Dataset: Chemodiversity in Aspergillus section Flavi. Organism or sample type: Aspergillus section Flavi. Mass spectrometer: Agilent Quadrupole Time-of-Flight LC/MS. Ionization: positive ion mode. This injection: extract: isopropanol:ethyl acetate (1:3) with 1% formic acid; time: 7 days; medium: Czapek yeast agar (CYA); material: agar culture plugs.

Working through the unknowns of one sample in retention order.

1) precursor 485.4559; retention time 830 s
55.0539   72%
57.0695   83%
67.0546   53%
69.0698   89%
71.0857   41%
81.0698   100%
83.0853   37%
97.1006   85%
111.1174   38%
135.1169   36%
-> Tentatively 17,20-dihydroxytriacontanoic acid, CCCCCCCCCCC(O)CCC(O)CCCCCCCCCCCCCCCC(=O)O or a related isomer (C30H60O4, [M+H]+).
Peak formulas, by exact mass: 135.1169 = C10H15+ | 111.1174 = C8H15+ | 97.1006 = C7H13+ | 83.0853 = C6H11+ | 81.0698 = C6H9+ | 71.0857 = C5H11+ | 69.0698 = C5H9+ | 67.0546 = C5H7+ | 57.0695 = C4H9+ | 55.0539 = C4H7+

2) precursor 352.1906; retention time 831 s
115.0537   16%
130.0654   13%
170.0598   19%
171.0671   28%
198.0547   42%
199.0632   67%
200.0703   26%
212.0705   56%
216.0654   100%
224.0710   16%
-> Tentative composition C22H26NO3+.
Peak formulas, by exact mass: 224.0710 = C14H10NO2+ | 216.0654 = C12H10NO3+ | 212.0705 = C13H10NO2+ | 200.0703 = C12H10NO2+ | 199.0632 = C12H9NO2+• | 198.0547 = C12H8NO2+ | 171.0671 = C11H9NO+• | 170.0598 = C11H8NO+ | 130.0654 = C9H8N+ | 115.0537 = C9H7+

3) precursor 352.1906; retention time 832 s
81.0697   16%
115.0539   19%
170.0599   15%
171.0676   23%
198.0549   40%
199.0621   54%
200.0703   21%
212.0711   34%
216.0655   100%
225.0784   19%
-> Tentative composition C22H26NO3+.
Peak formulas, by exact mass: 225.0784 = C14H11NO2+• | 216.0655 = C12H10NO3+ | 212.0711 = C13H10NO2+ | 200.0703 = C12H10NO2+ | 199.0621 = C12H9NO2+• | 198.0549 = C12H8NO2+ | 171.0676 = C11H9NO+• | 170.0599 = C11H8NO+ | 115.0539 = C9H7+ | 81.0697 = C6H9+

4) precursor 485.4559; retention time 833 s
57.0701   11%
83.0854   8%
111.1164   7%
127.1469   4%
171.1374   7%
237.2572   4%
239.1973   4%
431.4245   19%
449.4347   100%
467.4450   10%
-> Tentatively 8,23-dihydroxytriacontanoic acid, CCCCCCCC(O)CCCCCCCCCCCCCCC(O)CCCCCCC(=O)O or a related isomer (C30H60O4, [M+H]+).
Peak formulas, by exact mass: 467.4450 = C30H59O3+ | 449.4347 = C30H57O2+ | 431.4245 = C30H55O+ | 171.1374 = C10H19O2+ | 111.1164 = C8H15+ | 83.0854 = C6H11+ | 57.0701 = C4H9+

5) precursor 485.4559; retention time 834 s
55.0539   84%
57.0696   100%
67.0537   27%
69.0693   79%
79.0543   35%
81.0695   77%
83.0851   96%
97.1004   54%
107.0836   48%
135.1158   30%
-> Tentatively 17,20-dihydroxytriacontanoic acid, CCCCCCCCCCC(O)CCC(O)CCCCCCCCCCCCCCCC(=O)O or a related isomer (C30H60O4, [M+H]+). Likely class: Fatty Acyls.
Peak formulas, by exact mass: 135.1158 = C10H15+ | 97.1004 = C7H13+ | 83.0851 = C6H11+ | 81.0695 = C6H9+ | 79.0543 = C6H7+ | 69.0693 = C5H9+ | 67.0537 = C5H7+ | 57.0696 = C4H9+ | 55.0539 = C4H7+

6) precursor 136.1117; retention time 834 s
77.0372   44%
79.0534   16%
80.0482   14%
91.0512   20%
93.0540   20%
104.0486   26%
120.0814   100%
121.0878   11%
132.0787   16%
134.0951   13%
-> The ion is C9H14N+. This scan alone may not settle the call.

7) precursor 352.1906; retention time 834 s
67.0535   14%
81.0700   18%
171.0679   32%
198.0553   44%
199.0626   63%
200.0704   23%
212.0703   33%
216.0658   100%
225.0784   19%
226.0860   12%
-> Tentative composition C22H26NO3+.
Peak formulas, by exact mass: 226.0860 = C14H12NO2+ | 225.0784 = C14H11NO2+• | 216.0658 = C12H10NO3+ | 212.0703 = C13H10NO2+ | 200.0704 = C12H10NO2+ | 199.0626 = C12H9NO2+• | 198.0553 = C12H8NO2+ | 171.0679 = C11H9NO+• | 81.0700 = C6H9+ | 67.0535 = C5H7+

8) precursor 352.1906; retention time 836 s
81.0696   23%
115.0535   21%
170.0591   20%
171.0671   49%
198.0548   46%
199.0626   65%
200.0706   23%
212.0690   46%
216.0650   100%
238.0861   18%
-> Tentative composition C22H26NO3+.
Peak formulas, by exact mass: 238.0861 = C15H12NO2+ | 216.0650 = C12H10NO3+ | 212.0690 = C13H10NO2+ | 200.0706 = C12H10NO2+ | 199.0626 = C12H9NO2+• | 198.0548 = C12H8NO2+ | 171.0671 = C11H9NO+• | 170.0591 = C11H8NO+ | 115.0535 = C9H7+ | 81.0696 = C6H9+

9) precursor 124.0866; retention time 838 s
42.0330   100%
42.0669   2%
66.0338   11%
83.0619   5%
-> [M+H]+ of C6H9N3, probably 3,3'-Iminobispropanenitrile, N#CCCNCCC#N.
Ranked candidates for C6H9N3 [M+H]+: 71% 3,3'-Iminobispropanenitrile, N#CCCNCCC#N | 6% 2,5-dimethylpyrimidin-4-amine, Cc1ncc(C)c(N)n1 | 4% 2-amino-4,6-dimethylpyrimidine, Cc1cc(C)nc(N)n1 | 19% other
Peak formulas, by exact mass: 66.0338 = C4H4N+ | 42.0330 = C2H4N+

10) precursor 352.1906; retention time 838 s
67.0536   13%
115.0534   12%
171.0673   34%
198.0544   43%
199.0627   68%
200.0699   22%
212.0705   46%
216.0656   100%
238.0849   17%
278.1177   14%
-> Tentative composition C22H26NO3+.
Peak formulas, by exact mass: 278.1177 = C18H16NO2+ | 238.0849 = C15H12NO2+ | 216.0656 = C12H10NO3+ | 212.0705 = C13H10NO2+ | 200.0699 = C12H10NO2+ | 199.0627 = C12H9NO2+• | 198.0544 = C12H8NO2+ | 171.0673 = C11H9NO+• | 115.0534 = C9H7+ | 67.0536 = C5H7+

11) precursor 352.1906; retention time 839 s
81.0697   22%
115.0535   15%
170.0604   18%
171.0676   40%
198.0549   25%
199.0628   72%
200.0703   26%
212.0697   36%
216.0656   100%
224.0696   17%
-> Tentative composition C22H26NO3+.
Peak formulas, by exact mass: 224.0696 = C14H10NO2+ | 216.0656 = C12H10NO3+ | 212.0697 = C13H10NO2+ | 200.0703 = C12H10NO2+ | 199.0628 = C12H9NO2+• | 198.0549 = C12H8NO2+ | 171.0676 = C11H9NO+• | 170.0604 = C11H8NO+ | 115.0535 = C9H7+ | 81.0697 = C6H9+

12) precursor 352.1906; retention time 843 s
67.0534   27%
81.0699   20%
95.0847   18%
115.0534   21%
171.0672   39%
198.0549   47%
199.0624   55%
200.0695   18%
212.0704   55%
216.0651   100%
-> Tentative composition C22H26NO3+.
Peak formulas, by exact mass: 216.0651 = C12H10NO3+ | 212.0704 = C13H10NO2+ | 200.0695 = C12H10NO2+ | 199.0624 = C12H9NO2+• | 198.0549 = C12H8NO2+ | 171.0672 = C11H9NO+• | 115.0534 = C9H7+ | 95.0847 = C7H11+ | 81.0699 = C6H9+ | 67.0534 = C5H7+

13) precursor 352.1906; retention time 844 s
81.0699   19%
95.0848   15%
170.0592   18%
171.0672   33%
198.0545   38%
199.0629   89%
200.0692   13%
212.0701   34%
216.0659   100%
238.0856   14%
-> Tentative composition C22H26NO3+.
Peak formulas, by exact mass: 238.0856 = C15H12NO2+ | 216.0659 = C12H10NO3+ | 212.0701 = C13H10NO2+ | 199.0629 = C12H9NO2+• | 198.0545 = C12H8NO2+ | 171.0672 = C11H9NO+• | 170.0592 = C11H8NO+ | 95.0848 = C7H11+ | 81.0699 = C6H9+

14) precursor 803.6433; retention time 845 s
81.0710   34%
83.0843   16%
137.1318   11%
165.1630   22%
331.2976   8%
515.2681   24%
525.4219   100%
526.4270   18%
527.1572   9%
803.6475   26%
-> By mass alone: 165.1630 C12H21+, 137.1318 C10H17+, 83.0843 C6H11+. Formula: undetermined. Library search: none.

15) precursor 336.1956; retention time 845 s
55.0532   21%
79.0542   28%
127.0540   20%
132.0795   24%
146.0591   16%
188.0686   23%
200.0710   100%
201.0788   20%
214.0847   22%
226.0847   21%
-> Likely formula C22H25NO2 ([M+H]+, ion C22H26NO2+). This scan alone may not settle the call.
Ranked candidates for C22H25NO2 [M+H]+: 33% CC=CC1Oc2c(-c3ccccc3)c[nH]c(=O)c2C2C(C)CCCC12 | 11% CC1CCCC2C=CC(C)C3(C(=O)NC=C(c4ccccc4)C3=O)C12 | 3% CC=CC1Oc2c(-c3ccccc3)c[nH]c(=O)c2C2CC(C)CCC12 | 53% other
Peak formulas, by exact mass: 226.0847 = C14H12NO2+ | 214.0847 = C13H12NO2+ | 201.0788 = C12H11NO2+• | 200.0710 = C12H10NO2+ | 146.0591 = C9H8NO+ | 132.0795 = C9H10N+ | 127.0540 = C10H7+ | 79.0542 = C6H7+ | 55.0532 = C4H7+

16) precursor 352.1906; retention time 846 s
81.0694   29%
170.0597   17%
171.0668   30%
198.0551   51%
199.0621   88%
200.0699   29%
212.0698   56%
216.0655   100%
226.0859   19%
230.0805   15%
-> Tentative composition C22H26NO3+.
Peak formulas, by exact mass: 230.0805 = C13H12NO3+ | 226.0859 = C14H12NO2+ | 216.0655 = C12H10NO3+ | 212.0698 = C13H10NO2+ | 200.0699 = C12H10NO2+ | 199.0621 = C12H9NO2+• | 198.0551 = C12H8NO2+ | 171.0668 = C11H9NO+• | 170.0597 = C11H8NO+ | 81.0694 = C6H9+

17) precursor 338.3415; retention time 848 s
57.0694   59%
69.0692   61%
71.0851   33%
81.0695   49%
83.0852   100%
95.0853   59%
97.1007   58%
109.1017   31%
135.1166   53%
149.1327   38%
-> Likely formula C22H43NO ([M+H]+, ion C22H44NO+).
Peak formulas, by exact mass: 149.1327 = C11H17+ | 135.1166 = C10H15+ | 109.1017 = C8H13+ | 97.1007 = C7H13+ | 95.0853 = C7H11+ | 83.0852 = C6H11+ | 81.0695 = C6H9+ | 71.0851 = C5H11+ | 69.0692 = C5H9+ | 57.0694 = C4H9+

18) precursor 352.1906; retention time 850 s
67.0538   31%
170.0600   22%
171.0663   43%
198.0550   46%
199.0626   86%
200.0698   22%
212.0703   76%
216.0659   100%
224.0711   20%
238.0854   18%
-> Tentative composition C22H26NO3+.
Peak formulas, by exact mass: 238.0854 = C15H12NO2+ | 224.0711 = C14H10NO2+ | 216.0659 = C12H10NO3+ | 212.0703 = C13H10NO2+ | 200.0698 = C12H10NO2+ | 199.0626 = C12H9NO2+• | 198.0550 = C12H8NO2+ | 171.0663 = C11H9NO+• | 170.0600 = C11H8NO+ | 67.0538 = C5H7+

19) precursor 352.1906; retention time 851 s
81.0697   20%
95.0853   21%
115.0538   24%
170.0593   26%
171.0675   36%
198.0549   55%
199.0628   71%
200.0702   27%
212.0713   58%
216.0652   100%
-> Tentative composition C22H26NO3+.
Peak formulas, by exact mass: 216.0652 = C12H10NO3+ | 212.0713 = C13H10NO2+ | 200.0702 = C12H10NO2+ | 199.0628 = C12H9NO2+• | 198.0549 = C12H8NO2+ | 171.0675 = C11H9NO+• | 170.0593 = C11H8NO+ | 115.0538 = C9H7+ | 95.0853 = C7H11+ | 81.0697 = C6H9+

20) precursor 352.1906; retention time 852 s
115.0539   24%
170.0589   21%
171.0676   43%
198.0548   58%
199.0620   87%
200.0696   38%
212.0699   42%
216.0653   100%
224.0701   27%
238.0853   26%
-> Tentative composition C22H26NO3+.
Peak formulas, by exact mass: 238.0853 = C15H12NO2+ | 224.0701 = C14H10NO2+ | 216.0653 = C12H10NO3+ | 212.0699 = C13H10NO2+ | 200.0696 = C12H10NO2+ | 199.0620 = C12H9NO2+• | 198.0548 = C12H8NO2+ | 171.0676 = C11H9NO+• | 170.0589 = C11H8NO+ | 115.0539 = C9H7+

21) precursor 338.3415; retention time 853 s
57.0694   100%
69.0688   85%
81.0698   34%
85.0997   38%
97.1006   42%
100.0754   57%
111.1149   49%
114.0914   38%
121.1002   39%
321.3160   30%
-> A weak lead: FA 22:1 amide, C22H43NO, [M+H]+.
Peak formulas, by exact mass: 321.3160 = C22H41O+ | 121.1002 = C9H13+ | 114.0914 = C6H12NO+ | 100.0754 = C5H10NO+ | 97.1006 = C7H13+ | 81.0698 = C6H9+ | 69.0688 = C5H9+ | 57.0694 = C4H9+

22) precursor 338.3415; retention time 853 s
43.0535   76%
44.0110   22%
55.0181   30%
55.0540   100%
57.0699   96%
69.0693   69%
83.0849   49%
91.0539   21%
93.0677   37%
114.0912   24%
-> Likely formula C22H43NO ([M+H]+, ion C22H44NO+). Likely class: Fatty Acyls.
Peak formulas, by exact mass: 114.0912 = C6H12NO+ | 91.0539 = C7H7+ | 83.0849 = C6H11+ | 69.0693 = C5H9+ | 57.0699 = C4H9+ | 55.0540 = C4H7+ | 55.0181 = C3H3O+ | 43.0535 = C3H7+

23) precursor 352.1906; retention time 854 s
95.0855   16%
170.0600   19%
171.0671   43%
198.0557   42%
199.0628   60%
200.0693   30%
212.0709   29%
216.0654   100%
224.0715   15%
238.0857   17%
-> Tentative composition C22H26NO3+.
Peak formulas, by exact mass: 238.0857 = C15H12NO2+ | 224.0715 = C14H10NO2+ | 216.0654 = C12H10NO3+ | 212.0709 = C13H10NO2+ | 200.0693 = C12H10NO2+ | 199.0628 = C12H9NO2+• | 198.0557 = C12H8NO2+ | 171.0671 = C11H9NO+• | 170.0600 = C11H8NO+ | 95.0855 = C7H11+

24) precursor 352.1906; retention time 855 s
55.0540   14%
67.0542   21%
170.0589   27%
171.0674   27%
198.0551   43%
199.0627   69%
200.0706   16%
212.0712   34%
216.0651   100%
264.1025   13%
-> Tentative composition C22H26NO3+.
Peak formulas, by exact mass: 264.1025 = C17H14NO2+ | 216.0651 = C12H10NO3+ | 212.0712 = C13H10NO2+ | 200.0706 = C12H10NO2+ | 199.0627 = C12H9NO2+• | 198.0551 = C12H8NO2+ | 171.0674 = C11H9NO+• | 170.0589 = C11H8NO+ | 67.0542 = C5H7+ | 55.0540 = C4H7+

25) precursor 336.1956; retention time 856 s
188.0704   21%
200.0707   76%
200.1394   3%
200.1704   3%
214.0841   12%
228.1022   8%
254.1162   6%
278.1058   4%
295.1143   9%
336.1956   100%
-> [M+H]+ of C22H25NO2; best candidate, uncertain: CC=CC1Oc2c(-c3ccccc3)c[nH]c(=O)c2C2C(C)CCCC12.
Ranked candidates for C22H25NO2 [M+H]+: 56% CC=CC1Oc2c(-c3ccccc3)c[nH]c(=O)c2C2C(C)CCCC12 | 3% CC1CCCC2C=CC(C)C3(C(=O)NC=C(c4ccccc4)C3=O)C12 | 41% other
Peak formulas, by exact mass: 336.1956 = C22H26NO2+ (precursor) | 254.1162 = C16H16NO2+ | 228.1022 = C14H14NO2+ | 200.0707 = C12H10NO2+ | 188.0704 = C11H10NO2+

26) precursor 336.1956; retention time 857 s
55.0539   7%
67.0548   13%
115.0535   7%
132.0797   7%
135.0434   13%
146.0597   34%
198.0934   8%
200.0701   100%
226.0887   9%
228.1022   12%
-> Tentatively CC=CC1Oc2c(-c3ccccc3)c[nH]c(=O)c2C2C(C)CCCC12 or a related isomer (C22H25NO2, [M+H]+).
Ranked candidates for C22H25NO2 [M+H]+: 33% CC=CC1Oc2c(-c3ccccc3)c[nH]c(=O)c2C2C(C)CCCC12 | 13% CC1CCCC2C=CC(C)C3(C(=O)NC=C(c4ccccc4)C3=O)C12 | 3% CC=CC1Oc2c(-c3ccccc3)c[nH]c(=O)c2C2CC(C)CCC12 | 3% C=C1CC(C)CC2(C)C(C)Oc3c(-c4ccccc4)c[nH]c(=O)c3C12 (in silico) | 48% other
Peak formulas, by exact mass: 228.1022 = C14H14NO2+ | 200.0701 = C12H10NO2+ | 146.0597 = C9H8NO+ | 135.0434 = C8H7O2+ | 132.0797 = C9H10N+ | 115.0535 = C9H7+ | 67.0548 = C5H7+ | 55.0539 = C4H7+

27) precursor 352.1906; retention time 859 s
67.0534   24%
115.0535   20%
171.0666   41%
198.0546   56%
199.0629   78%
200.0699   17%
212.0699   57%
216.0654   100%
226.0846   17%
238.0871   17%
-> Tentative composition C22H26NO3+.
Peak formulas, by exact mass: 238.0871 = C15H12NO2+ | 226.0846 = C14H12NO2+ | 216.0654 = C12H10NO3+ | 212.0699 = C13H10NO2+ | 200.0699 = C12H10NO2+ | 199.0629 = C12H9NO2+• | 198.0546 = C12H8NO2+ | 171.0666 = C11H9NO+• | 115.0535 = C9H7+ | 67.0534 = C5H7+

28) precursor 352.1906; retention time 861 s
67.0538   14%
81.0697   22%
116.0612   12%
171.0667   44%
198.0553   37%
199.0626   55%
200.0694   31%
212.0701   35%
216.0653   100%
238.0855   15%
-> Tentative composition C22H26NO3+.
Peak formulas, by exact mass: 238.0855 = C15H12NO2+ | 216.0653 = C12H10NO3+ | 212.0701 = C13H10NO2+ | 200.0694 = C12H10NO2+ | 199.0626 = C12H9NO2+• | 198.0553 = C12H8NO2+ | 171.0667 = C11H9NO+• | 116.0612 = C9H8+• | 81.0697 = C6H9+ | 67.0538 = C5H7+

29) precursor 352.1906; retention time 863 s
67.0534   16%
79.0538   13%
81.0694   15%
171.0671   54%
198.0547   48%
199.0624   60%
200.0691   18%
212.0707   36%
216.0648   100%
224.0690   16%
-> Tentative composition C22H26NO3+.
Peak formulas, by exact mass: 224.0690 = C14H10NO2+ | 216.0648 = C12H10NO3+ | 212.0707 = C13H10NO2+ | 200.0691 = C12H10NO2+ | 199.0624 = C12H9NO2+• | 198.0547 = C12H8NO2+ | 171.0671 = C11H9NO+• | 81.0694 = C6H9+ | 79.0538 = C6H7+ | 67.0534 = C5H7+

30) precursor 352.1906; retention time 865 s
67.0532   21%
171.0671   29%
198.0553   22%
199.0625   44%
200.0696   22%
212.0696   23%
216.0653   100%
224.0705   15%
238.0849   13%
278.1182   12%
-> Tentative composition C22H26NO3+.
Peak formulas, by exact mass: 278.1182 = C18H16NO2+ | 238.0849 = C15H12NO2+ | 224.0705 = C14H10NO2+ | 216.0653 = C12H10NO3+ | 212.0696 = C13H10NO2+ | 200.0696 = C12H10NO2+ | 199.0625 = C12H9NO2+• | 198.0553 = C12H8NO2+ | 171.0671 = C11H9NO+• | 67.0532 = C5H7+

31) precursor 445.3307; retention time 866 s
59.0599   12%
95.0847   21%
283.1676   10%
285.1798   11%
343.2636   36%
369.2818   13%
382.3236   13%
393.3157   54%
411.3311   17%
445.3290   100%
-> Tentative composition C28H45O4+.

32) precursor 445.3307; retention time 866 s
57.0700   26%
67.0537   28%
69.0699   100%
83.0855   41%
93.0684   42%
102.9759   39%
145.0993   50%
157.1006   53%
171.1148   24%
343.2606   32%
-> Tentative composition C28H45O4+.
Peak formulas, by exact mass: 343.2606 = C23H35O2+ | 157.1006 = C12H13+ | 83.0855 = C6H11+ | 69.0699 = C5H9+ | 67.0537 = C5H7+ | 57.0700 = C4H9+

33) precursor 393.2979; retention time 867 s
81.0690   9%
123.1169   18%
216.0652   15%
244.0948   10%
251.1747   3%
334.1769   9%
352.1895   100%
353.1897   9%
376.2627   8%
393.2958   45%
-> Tentative composition C24H41O4+. This scan alone may not settle the call. Some main peaks are unassigned, so the spectrum may be mixed.

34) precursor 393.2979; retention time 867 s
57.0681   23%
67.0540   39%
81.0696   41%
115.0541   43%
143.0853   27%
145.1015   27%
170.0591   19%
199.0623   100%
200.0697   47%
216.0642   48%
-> Tentative composition C24H41O4+. This scan alone may not settle the call. Some main peaks are unassigned, so the spectrum may be mixed.
